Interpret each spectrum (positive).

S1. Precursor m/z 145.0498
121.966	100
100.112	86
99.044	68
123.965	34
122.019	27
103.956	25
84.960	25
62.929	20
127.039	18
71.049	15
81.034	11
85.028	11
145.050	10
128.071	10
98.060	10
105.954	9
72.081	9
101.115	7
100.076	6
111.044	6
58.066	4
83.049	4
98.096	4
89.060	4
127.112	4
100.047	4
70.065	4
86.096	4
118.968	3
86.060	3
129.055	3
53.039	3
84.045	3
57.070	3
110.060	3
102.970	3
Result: Mass differences fit H2O to 127.039, CH2O2 to 99.044, CH2O2 + H2O to 81.034, C2H2O3 to 71.049. Ion formula C6H9O4+; adduct and structure open. Some main peaks are unassigned, so the spectrum may be mixed. Eluted at 2.8 min.

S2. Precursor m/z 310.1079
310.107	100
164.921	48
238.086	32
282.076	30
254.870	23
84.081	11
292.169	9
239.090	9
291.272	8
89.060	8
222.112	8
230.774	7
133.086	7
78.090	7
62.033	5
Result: Mass differences fit C2H4 to 282.076. Best ion formula, uncertain: C18H16NO4+. This scan alone may not settle the call. Eluted at 2.6 min.

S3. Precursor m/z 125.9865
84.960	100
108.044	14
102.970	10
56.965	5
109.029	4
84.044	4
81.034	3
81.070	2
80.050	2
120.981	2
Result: Reads as calcium adduct ion (CaC3H4NO2+). Eluted at 2.7 min.

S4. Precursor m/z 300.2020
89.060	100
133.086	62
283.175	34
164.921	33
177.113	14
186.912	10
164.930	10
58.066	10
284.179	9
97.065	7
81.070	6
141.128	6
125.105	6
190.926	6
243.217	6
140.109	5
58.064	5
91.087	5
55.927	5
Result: Mass differences fit NH3 to 283.175. Tentatively Hexaethylene glycol, OCCOCCOCCOCCOCCOCCO (C12H26O7, [M+NH4]+). Likely class: Organooxygen compounds. Eluted at 2.8 min.
Chance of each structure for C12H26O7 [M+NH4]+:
  Hexaethylene glycol, OCCOCCOCCOCCOCCOCCO (0.66)
  other (0.34)

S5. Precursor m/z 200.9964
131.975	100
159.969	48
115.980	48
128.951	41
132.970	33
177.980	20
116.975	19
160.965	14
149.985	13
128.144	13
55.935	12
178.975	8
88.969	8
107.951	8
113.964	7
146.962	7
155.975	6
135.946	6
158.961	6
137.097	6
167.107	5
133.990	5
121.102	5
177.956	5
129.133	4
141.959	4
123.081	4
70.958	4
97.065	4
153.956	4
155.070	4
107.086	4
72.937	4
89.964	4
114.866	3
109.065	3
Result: Likely inorganic or metal-containing ion. Eluted at 2.8 min.

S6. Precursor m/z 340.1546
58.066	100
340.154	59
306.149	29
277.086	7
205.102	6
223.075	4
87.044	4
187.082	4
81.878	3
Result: Ion formula C20H22NO4+; adduct and structure open. This scan alone may not settle the call. Eluted at 2.7 min.

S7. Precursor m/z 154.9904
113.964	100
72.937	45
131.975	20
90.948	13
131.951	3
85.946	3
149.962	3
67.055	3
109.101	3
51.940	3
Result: Likely inorganic or metal-containing ion. Eluted at 2.8 min.

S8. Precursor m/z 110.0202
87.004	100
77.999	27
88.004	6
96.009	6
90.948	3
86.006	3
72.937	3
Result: Reads as magnesium adduct ion (MgC2H4N3O+). This scan alone may not settle the call. Eluted at 2.9 min.

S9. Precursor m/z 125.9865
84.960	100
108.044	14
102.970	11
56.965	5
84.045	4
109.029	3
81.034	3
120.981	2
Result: Reads as calcium adduct ion (CaC3H4NO2+). Eluted at 2.9 min.

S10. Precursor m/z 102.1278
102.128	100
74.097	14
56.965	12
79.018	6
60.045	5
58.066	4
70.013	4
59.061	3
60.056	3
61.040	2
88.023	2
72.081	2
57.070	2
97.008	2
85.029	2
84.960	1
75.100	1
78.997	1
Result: Mass differences fit C2H4 to 74.097, C2H7N to 57.070. C6H16N+; most likely C6H15N as [M+H]+. No structure assigned. Eluted at 2.9 min.

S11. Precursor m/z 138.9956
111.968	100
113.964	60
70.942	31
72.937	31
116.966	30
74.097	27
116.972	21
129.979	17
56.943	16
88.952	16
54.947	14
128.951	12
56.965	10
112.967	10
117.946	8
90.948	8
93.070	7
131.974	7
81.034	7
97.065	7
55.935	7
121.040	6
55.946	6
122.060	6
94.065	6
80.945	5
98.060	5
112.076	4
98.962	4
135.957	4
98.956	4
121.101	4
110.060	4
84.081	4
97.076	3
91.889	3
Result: Likely inorganic or metal-containing ion. Eluted at 2.7 min.

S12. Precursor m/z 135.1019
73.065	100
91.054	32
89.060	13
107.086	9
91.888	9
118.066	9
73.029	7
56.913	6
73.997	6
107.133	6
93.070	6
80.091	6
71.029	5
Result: Mass differences fit C2H6O to 89.060. Tentatively 2-(2-Ethoxyethoxy)ethanol, CCOCCOCCO (C6H14O3, [M+H]+). This spectrum alone may not be enough to confirm it. Eluted at 2.9 min.
Chance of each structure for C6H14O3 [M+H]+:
  2-(2-Ethoxyethoxy)ethanol, CCOCCOCCO (0.58)
  other (0.42)

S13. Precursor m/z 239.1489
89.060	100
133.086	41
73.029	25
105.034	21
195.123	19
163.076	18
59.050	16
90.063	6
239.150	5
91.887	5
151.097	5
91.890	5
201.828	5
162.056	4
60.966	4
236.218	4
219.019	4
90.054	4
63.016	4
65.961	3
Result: Tentatively pentaethylene glycol, OCCOCCOCCOCCOCCO (C10H22O6, [M+H]+). Eluted at 2.7 min.
Chance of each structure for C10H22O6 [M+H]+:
  pentaethylene glycol, OCCOCCOCCOCCOCCO (0.54)
  other (0.46)

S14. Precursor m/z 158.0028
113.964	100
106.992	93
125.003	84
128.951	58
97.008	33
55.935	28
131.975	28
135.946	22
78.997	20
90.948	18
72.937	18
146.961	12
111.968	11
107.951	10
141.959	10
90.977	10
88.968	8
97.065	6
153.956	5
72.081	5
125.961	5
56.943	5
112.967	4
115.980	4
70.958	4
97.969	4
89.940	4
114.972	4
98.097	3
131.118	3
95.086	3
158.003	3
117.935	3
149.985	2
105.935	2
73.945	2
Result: Not annotated. Eluted at 2.7 min.

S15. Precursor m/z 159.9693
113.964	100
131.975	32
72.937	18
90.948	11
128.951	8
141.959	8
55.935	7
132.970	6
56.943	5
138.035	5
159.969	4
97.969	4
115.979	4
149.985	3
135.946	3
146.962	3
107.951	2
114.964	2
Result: Likely inorganic or metal-containing ion. Eluted at 2.8 min.

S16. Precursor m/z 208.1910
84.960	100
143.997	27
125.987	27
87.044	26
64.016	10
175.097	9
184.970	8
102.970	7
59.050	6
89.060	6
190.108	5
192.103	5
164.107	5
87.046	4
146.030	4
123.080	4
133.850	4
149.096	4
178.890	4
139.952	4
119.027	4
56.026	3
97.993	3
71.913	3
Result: Likely inorganic or metal-containing ion. This scan alone may not settle the call. Eluted at 2.9 min.

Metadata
MS platform: Q Exactive
Study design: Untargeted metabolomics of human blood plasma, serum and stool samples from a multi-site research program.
Run type: standard
Study: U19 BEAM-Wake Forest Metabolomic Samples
